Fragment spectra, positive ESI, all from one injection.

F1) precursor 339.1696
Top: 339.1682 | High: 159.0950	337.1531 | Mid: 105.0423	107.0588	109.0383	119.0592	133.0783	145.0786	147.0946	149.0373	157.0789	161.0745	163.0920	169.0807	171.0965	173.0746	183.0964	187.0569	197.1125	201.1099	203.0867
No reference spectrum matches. Formula: undetermined. Retention 3.0 min.

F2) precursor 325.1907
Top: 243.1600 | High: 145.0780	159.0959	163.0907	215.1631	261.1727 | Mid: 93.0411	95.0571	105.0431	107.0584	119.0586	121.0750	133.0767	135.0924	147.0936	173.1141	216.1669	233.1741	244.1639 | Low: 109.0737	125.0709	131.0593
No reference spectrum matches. Formula: undetermined. Low-mass fragments fit 125.0709 C6H9N2O+. Retention 3.9 min.

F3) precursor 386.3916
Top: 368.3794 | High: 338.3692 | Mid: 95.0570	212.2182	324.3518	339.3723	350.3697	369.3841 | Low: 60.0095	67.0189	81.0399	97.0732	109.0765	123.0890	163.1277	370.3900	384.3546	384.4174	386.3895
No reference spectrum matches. Formula: undetermined. Neutral losses: H2O to 368.3794, 2 H2O to 350.3697. Low-mass fragments fit 109.0765 C6H9N2+. Retention 6.4 min.

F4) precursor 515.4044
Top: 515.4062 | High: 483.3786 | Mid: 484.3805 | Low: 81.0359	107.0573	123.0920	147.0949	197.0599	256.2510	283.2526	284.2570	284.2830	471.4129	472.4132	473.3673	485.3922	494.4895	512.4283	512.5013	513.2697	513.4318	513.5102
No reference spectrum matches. Formula: undetermined. Neutral losses: CO2 to 471.4129. Low-mass fragments fit 123.0920 C7H11N2+. Retention 7.8 min.

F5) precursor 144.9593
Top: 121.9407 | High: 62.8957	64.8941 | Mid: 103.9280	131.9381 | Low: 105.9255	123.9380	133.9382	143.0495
Likely inorganic or metal-containing ion. (p = 0.80). Retention 9.3 min.

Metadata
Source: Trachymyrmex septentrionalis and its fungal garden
Instrument: impact HD
Study design: Extracts of Trachymyrmex septentrionalis fungus gardens were collected on sampling trips in New Jersey (2017) and North Carolina (2019) and profiled by LC-MS/MS. The design is observational, comparing sampling region and garden chamber, with blanks, QC and standards included.
Sample metadata: latitude and longitude as deposited: 39.75 N, 74.58 W; material: fungus garden; extract: dichloromethane:methanol 2:1; chamber: bottom
Study: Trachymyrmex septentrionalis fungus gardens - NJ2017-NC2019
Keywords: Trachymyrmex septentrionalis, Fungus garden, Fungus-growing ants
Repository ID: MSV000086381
